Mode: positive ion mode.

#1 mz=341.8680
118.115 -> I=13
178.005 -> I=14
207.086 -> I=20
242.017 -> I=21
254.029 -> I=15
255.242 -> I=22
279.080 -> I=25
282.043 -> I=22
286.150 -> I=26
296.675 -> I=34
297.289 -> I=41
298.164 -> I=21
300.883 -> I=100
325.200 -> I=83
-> Reads as inorganic or metal-containing ion. This scan alone may not settle the call. Elutes at 0.3 min.

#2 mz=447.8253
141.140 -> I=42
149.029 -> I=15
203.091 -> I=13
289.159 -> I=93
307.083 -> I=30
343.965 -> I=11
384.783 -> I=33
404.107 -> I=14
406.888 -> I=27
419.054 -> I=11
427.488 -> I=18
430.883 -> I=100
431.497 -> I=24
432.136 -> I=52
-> Reads as inorganic or metal-containing ion. This scan alone may not settle the call. Elutes at 0.4 min.

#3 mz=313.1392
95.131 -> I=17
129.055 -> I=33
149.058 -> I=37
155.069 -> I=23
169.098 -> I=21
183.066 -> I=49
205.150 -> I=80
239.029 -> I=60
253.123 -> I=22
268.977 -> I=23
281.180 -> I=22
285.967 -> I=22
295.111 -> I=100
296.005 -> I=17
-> By mass alone: 129.055 C6H9O3+. Elutes at 0.9 min.

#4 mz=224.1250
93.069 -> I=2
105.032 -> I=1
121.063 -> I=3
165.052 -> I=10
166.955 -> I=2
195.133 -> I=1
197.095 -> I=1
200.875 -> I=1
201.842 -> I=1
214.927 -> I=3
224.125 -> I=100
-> Ranked ion formulas (unconfirmed): C8H22N3S2+ (44% of fragment height). Neutral losses: C3H9N to 165.052. Elutes at 1.1 min.

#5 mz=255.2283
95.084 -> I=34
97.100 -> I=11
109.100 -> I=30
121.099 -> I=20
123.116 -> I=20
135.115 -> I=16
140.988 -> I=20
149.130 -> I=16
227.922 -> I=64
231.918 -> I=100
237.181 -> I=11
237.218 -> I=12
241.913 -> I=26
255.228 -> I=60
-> Neutral losses: H2O to 237.218. Elutes at 1.7 min.

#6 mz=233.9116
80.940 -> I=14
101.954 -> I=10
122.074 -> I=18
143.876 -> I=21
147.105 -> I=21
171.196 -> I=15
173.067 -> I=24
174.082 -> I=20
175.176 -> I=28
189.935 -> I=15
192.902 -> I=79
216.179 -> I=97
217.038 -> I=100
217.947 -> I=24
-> Reads as inorganic or metal-containing ion. This scan alone may not settle the call. Elutes at 1.7 min.

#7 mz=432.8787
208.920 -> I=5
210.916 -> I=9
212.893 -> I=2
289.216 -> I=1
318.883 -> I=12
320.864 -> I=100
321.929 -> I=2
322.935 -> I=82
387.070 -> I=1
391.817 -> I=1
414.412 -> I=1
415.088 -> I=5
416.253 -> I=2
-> Reads as inorganic or metal-containing ion. Elutes at 2.4 min.

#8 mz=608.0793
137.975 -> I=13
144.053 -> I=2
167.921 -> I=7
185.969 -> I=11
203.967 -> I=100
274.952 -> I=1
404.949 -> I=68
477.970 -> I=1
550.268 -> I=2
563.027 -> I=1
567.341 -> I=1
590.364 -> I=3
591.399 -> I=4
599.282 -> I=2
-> Reads as inorganic or metal-containing ion. Elutes at 2.4 min.

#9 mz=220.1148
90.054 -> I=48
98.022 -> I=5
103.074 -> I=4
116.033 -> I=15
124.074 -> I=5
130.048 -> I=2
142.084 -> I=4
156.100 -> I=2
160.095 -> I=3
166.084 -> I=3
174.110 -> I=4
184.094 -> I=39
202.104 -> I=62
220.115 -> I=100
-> Neutral losses: H2O to 202.104, 2 H2O to 184.094. Elutes at 2.6 min.

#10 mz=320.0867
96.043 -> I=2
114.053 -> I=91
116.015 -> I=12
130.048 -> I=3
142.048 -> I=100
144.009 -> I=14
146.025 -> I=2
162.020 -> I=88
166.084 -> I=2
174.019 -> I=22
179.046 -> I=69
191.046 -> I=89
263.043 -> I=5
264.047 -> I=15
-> Ranked ion formulas (unconfirmed): C10H20NNaO7P+ (83% of fragment height). Top candidate: [M+Na]+ of C10H20NO7P. If C10H20NNaO7P+: main product ions: 191.046 C7H12O4P+, 179.046 C6H12O4P+, 142.048 C4H9NNaO3+, 114.053 C3H9NNaO2+. Elutes at 2.6 min.

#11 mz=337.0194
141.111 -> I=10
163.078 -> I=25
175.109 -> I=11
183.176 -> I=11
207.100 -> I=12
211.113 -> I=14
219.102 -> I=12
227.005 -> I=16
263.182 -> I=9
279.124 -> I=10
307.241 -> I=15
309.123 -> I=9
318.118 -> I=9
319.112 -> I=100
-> No confident match or formula. Elutes at 2.9 min.

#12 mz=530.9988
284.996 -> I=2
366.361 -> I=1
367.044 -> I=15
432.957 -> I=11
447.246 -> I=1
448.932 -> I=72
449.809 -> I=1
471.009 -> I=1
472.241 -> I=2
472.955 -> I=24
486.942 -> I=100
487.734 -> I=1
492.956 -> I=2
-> Reads as inorganic or metal-containing ion. Elutes at 3.2 min.

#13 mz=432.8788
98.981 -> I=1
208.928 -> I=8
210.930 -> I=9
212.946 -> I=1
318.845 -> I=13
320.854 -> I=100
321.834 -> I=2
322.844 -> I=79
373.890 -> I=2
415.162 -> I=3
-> Reads as inorganic or metal-containing ion. Elutes at 3.5 min.

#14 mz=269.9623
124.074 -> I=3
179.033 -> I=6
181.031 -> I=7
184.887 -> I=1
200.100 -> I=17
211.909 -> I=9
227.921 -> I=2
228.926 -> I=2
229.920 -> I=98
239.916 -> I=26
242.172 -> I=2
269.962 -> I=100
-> Reads as inorganic or metal-containing ion. Elutes at 4.4 min.

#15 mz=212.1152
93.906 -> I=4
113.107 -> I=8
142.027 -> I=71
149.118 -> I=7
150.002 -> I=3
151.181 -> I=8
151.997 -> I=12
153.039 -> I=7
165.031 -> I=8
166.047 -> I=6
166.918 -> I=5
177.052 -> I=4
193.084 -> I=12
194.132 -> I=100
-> By mass alone: 149.118 C7H17O3+, 113.107 C6H13N2+. Elutes at 4.4 min.

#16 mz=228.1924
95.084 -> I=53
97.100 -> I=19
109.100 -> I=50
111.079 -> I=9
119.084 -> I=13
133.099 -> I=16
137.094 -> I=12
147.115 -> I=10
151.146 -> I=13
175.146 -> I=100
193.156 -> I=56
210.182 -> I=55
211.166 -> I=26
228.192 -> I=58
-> Neutral losses: NH3 to 211.166, H2O to 210.182, H2O + NH3 to 193.156. Elutes at 6.7 min.

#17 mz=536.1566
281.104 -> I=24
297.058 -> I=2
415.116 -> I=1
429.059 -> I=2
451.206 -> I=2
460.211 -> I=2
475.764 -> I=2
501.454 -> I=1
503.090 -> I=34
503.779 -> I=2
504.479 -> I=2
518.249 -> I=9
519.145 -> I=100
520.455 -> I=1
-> Reads as siloxane background ion. This scan alone may not settle the call. Elutes at 7.2 min.

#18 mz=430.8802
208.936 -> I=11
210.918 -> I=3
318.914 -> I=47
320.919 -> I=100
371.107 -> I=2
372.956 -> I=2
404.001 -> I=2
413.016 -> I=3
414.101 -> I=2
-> Reads as inorganic or metal-containing ion. This scan alone may not settle the call. Elutes at 7.8 min.

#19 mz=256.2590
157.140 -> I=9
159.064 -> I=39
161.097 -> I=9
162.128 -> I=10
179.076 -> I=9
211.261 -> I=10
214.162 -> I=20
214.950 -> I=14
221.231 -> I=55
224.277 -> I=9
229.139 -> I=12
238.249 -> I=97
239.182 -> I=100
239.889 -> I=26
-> Neutral losses: H2O to 238.249. Elutes at 8.6 min.

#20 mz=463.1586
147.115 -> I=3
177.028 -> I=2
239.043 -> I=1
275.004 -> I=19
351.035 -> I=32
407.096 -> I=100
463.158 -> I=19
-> Ranked ion formulas (unconfirmed): C22H24N4NaO6+ (94% of fragment height). Neutral losses: C4H8 to 407.096. Elutes at 10.1 min.

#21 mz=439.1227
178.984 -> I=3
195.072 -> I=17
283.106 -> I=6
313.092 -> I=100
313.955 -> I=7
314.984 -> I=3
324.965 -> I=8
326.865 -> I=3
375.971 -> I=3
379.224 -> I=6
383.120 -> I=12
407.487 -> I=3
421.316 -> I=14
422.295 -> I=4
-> Ranked ion formulas (unconfirmed): C14H24N4O10P+ (45% of fragment height). Elutes at 10.2 min.

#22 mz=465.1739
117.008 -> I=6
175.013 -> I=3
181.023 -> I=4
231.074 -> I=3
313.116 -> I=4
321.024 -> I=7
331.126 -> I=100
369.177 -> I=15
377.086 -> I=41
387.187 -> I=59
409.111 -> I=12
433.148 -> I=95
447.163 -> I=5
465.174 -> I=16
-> Neutral losses: CH4O to 433.148, C4H8 to 409.111. Elutes at 10.6 min.

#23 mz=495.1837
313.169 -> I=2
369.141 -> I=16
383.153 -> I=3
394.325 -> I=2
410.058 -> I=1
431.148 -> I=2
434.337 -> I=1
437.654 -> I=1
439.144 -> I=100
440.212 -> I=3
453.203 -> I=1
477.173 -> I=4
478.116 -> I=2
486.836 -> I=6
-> Ranked ion formulas (unconfirmed): C31H28ClN2O2+ (60% of fragment height); C29H24FN4O3+ (65% of fragment height). Elutes at 11.3 min.

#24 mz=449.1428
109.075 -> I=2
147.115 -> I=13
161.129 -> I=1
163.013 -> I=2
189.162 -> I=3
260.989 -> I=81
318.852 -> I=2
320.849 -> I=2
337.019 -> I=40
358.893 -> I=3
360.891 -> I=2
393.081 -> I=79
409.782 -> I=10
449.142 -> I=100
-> Ranked ion formulas (unconfirmed): C20H26NaO10+ (65% of fragment height). Neutral losses: C4H8 to 393.081. Elutes at 11.7 min.

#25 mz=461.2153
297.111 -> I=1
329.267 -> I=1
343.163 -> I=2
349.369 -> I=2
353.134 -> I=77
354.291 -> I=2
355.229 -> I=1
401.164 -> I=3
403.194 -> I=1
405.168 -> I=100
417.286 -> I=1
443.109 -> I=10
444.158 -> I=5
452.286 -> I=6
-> Not annotated. Elutes at 12.1 min.

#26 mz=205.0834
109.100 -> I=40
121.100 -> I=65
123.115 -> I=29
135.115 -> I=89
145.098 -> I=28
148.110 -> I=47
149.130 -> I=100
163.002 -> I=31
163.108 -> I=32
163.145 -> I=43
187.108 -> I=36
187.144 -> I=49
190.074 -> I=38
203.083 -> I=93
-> Tentative composition C10H14NaO3+. The call may need more than this one scan. Elutes at 14.3 min.

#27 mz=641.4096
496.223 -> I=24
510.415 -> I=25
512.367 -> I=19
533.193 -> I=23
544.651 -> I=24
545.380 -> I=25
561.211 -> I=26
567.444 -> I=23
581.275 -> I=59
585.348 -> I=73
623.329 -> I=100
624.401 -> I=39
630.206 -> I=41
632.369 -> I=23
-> Neutral losses: C4H8 to 585.348, C5H7NO3 to 512.367. Elutes at 14.9 min.

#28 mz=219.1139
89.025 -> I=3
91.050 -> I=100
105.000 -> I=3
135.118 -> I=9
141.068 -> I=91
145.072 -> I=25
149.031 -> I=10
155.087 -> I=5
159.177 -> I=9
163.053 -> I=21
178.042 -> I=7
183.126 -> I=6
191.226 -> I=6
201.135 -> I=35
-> Neutral losses: C6H6 to 141.068. By mass alone: 135.118 C10H15+. Elutes at 15.2 min.

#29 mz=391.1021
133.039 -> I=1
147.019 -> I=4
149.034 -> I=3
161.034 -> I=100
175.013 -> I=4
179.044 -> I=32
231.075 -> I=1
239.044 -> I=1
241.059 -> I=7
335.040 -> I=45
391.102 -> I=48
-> Ranked ion formulas (unconfirmed): C11H23N2O11S+ (100% of fragment height). Neutral losses: C4H8 to 335.040. Elutes at 16.3 min.

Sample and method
Organism or sample type: Homo sapiens
Acquired on: LTQ Orbitrap Velos
Study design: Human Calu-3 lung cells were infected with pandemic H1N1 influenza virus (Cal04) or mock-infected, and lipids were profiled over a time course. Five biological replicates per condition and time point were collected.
Material: cultured lung cells, lipid extract
Strain: Calu-3
Method: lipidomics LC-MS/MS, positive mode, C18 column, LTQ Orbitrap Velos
Treatment: pandemic H1N1 influenza virus (Cal04)
Time: 7 h
Extract: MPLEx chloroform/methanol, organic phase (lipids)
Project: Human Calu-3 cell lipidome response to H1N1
